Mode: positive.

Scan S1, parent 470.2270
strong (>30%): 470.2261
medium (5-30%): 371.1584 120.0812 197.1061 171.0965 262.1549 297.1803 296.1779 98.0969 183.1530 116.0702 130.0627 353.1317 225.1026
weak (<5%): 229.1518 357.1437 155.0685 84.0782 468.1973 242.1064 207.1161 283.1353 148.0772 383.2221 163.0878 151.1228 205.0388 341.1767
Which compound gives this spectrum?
Low-mass fragments fit 151.1228 C9H15N2+, 116.0702 C5H10NO2+. Observed at 196 s.

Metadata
Organism listed for the study: Escherichia coli
MS platform: maXis 4G
Run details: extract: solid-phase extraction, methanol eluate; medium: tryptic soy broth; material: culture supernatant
Title: AMG Bloom Attack
